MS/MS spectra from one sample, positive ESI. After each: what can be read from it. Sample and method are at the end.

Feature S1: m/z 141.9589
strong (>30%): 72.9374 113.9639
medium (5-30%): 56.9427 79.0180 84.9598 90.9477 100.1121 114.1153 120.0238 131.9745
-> Likely inorganic or metal-containing ion. Retention 116 s.

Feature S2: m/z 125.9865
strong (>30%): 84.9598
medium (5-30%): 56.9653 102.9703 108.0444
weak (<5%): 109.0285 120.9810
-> Reads as calcium adduct ion (CaC3H4NO2+). Retention 116 s.

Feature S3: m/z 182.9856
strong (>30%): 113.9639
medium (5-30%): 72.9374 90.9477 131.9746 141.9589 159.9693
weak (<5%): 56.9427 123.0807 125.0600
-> Likely inorganic or metal-containing ion. Retention 117 s.

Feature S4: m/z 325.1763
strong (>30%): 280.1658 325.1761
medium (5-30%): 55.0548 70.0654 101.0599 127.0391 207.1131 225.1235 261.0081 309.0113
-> Tentative composition C16H25N2O5+. A better scan would help confirm this. Retention 118 s.

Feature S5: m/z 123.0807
strong (>30%): 79.0181 [C5H3O+ (loss of C3H8)] 123.0807 [C8H11O+ precursor]
medium (5-30%): 67.0546 [C5H7+ (loss of C3H4O)] 70.0129 79.0543 [C6H7+ (loss of C2H4O)] 88.0233 95.0491 [C6H7O+ (loss of C2H4)] 95.0855 [C7H11+ (loss of CO)] 96.0444 100.0244
-> Ion C8H11O+, likely [M+H]+ of C8H10O; structure open. Retention 119 s.
Ranked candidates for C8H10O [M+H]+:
1-Phenylethanol, CC(O)c1ccccc1 (0.12)
2-Phenylethanol, OCCc1ccccc1 (0.05)
2-Methylbenzyl alcohol, Cc1ccccc1CO (0.05)
something else (0.78)

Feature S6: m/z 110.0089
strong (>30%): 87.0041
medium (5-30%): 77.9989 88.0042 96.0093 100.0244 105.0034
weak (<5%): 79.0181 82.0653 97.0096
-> Reads as magnesium adduct ion (MgC3H4NO2+). Retention 119 s.

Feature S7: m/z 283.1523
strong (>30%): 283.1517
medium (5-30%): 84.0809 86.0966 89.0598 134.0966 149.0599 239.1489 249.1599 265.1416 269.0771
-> Losses from the precursor: H2O to 265.1416. By mass alone: 134.0966 C9H12N+, 89.0598 C4H9O2+, 86.0966 C5H12N+, 84.0809 C5H10N+. Possible markers: 89.0598 (polyethylene glycol unit), 86.0966 (leucine or isoleucine immonium), 84.0809 (lysine or pipecolate immonium). No confident formula. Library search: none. Retention 125 s.

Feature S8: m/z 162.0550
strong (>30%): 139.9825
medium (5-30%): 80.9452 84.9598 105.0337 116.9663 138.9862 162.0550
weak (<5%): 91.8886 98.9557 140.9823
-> Tentative composition C9H8NO2+. Much of the strong signal is not assigned to this ion. Retention 126 s.

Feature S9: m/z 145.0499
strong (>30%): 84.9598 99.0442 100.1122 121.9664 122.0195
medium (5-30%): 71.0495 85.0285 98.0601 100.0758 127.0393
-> The ion is C6H9O4+. Much of the strong signal is not assigned to this ion. Retention 127 s.

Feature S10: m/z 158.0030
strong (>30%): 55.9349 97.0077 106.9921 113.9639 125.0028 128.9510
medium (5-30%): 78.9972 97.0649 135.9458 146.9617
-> Reads as iron adduct ion (FeC5H10O2+). A better scan would help confirm this. Retention 128 s.

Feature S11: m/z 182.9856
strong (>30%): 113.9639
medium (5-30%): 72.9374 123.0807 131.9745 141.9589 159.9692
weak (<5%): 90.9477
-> Likely inorganic or metal-containing ion. Retention 131 s.

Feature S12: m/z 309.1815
strong (>30%): 209.1289 [C11H17N2O2+] 309.1812 [C16H25N2O4+ precursor]
medium (5-30%): 55.0547 [C4H7+] 72.0812 [C4H10N+] 84.0809 [C5H10N+] 101.0597 [C5H9O2+] 193.0976 [C10H13N2O2+] 211.1082 [C10H15N2O3+ (loss of C6H10O)] 211.1444 [C11H19N2O2+ (loss of C5H6O2)] 293.1494 [C15H21N2O4+ (loss of CH4)]
-> Ion C16H25N2O4+, likely [M+H]+ of C16H24N2O4; structure open. A better scan would help confirm this. Retention 135 s.

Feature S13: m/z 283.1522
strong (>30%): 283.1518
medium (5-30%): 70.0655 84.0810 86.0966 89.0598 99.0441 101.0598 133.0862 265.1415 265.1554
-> Losses from the precursor: H2O to 265.1415. By mass alone: 133.0862 C6H13O3+, 101.0598 C5H9O2+, 99.0441 C5H7O2+, 89.0598 C4H9O2+, 86.0966 C5H12N+, 84.0810 C5H10N+, 70.0655 C4H8N+. Possible markers: 133.0862 (polyethylene glycol unit), 89.0598 (polyethylene glycol unit), 86.0966 (leucine or isoleucine immonium). No confident formula. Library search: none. Retention 136 s.

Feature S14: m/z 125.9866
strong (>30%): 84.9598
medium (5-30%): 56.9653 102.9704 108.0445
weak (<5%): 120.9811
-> Reads as calcium adduct ion (CaC3H4NO2+). Retention 139 s.

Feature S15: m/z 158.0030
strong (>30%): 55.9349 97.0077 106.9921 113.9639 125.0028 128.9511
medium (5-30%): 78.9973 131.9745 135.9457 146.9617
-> Reads as iron adduct ion (FeC5H10O2+). A better scan would help confirm this. Retention 140 s.

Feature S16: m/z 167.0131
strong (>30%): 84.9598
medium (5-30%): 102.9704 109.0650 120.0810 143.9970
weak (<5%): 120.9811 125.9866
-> Reads as calcium adduct ion (CaC5H7N2O2+). Retention 140 s.

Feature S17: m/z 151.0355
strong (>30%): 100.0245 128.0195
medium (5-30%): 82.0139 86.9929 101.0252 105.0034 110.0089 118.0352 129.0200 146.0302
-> Reads as magnesium adduct ion (MgC5H7N2O2+). Retention 141 s.

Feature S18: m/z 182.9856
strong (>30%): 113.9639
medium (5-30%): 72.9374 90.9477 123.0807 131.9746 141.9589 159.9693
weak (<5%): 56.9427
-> Likely inorganic or metal-containing ion. Retention 142 s.

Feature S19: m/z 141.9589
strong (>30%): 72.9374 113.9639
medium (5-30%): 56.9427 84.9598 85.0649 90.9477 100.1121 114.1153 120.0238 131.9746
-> Likely inorganic or metal-containing ion. Retention 142 s.

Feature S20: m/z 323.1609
strong (>30%): 124.0760 [C7H10NO+] 146.0927 180.1021 [C10H14NO2+]
medium (5-30%): 72.0811 [C4H10N+] 120.0809 [C8H10N+] 125.0793 129.1025 [C6H13N2O+] 142.0501 [C6H8NO3+] 166.0866 [C9H12NO2+] 211.1057
-> Tentative composition C16H23N2O5+. A better scan would help confirm this. Retention 148 s.

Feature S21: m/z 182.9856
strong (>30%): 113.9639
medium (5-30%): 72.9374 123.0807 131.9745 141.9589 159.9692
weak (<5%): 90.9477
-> Likely inorganic or metal-containing ion. Retention 153 s.

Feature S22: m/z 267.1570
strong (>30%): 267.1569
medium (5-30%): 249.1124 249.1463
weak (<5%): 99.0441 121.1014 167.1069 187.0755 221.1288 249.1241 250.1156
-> Tentative composition C13H24NaO4+. A better scan would help confirm this. Retention 158 s.

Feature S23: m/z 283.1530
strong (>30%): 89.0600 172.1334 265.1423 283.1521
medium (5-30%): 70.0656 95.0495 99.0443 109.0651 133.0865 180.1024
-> Losses from the precursor: H2O to 265.1423. By mass alone: 172.1334 C9H18NO2+, 133.0865 C6H13O3+, 109.0651 C7H9O+, 99.0443 C5H7O2+, 95.0495 C6H7O+, 89.0600 C4H9O2+, 70.0656 C4H8N+. Possible markers: 133.0865 (polyethylene glycol unit), 89.0600 (polyethylene glycol unit), 70.0656 (proline immonium). No confident formula. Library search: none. Retention 161 s.

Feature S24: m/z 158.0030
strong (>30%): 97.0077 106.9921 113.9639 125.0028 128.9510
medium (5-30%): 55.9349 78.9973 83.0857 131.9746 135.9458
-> Reads as iron adduct ion (FeC5H10O2+). A better scan would help confirm this. Retention 162 s.

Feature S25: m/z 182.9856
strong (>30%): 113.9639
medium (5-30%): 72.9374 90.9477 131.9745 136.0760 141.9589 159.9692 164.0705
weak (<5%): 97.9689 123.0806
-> Likely inorganic or metal-containing ion. Retention 164 s.

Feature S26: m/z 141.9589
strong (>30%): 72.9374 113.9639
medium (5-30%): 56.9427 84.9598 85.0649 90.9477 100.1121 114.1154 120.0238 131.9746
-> Likely inorganic or metal-containing ion. Retention 165 s.

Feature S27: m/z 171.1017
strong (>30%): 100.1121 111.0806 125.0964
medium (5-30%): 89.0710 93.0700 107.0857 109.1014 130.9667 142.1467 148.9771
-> Ion C9H15O3+, likely [M+H]+ of C9H14O3; structure open. Much of the strong signal is not assigned to this ion. Retention 165 s.

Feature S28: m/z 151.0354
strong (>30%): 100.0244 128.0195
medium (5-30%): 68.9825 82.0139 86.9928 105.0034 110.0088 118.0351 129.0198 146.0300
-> Reads as magnesium adduct ion (MgC5H7N2O2+). Retention 166 s.

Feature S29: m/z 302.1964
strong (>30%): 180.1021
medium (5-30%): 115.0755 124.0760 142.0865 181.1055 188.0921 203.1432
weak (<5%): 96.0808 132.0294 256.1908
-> The ion is C15H28NO5+. A better scan would help confirm this. Much of the strong signal is not assigned to this ion. Retention 172 s.

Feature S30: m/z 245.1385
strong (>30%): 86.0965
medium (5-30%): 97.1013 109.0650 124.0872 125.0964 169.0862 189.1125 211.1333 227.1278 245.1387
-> By mass alone: 169.0862 C9H13O3+, 125.0964 C8H13O+, 124.0872 C6H10N3+, 109.0650 C7H9O+, 97.1013 C7H13+, 86.0965 C5H12N+. Possible markers: 86.0965 (leucine or isoleucine immonium). No confident formula. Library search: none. Retention 172 s.
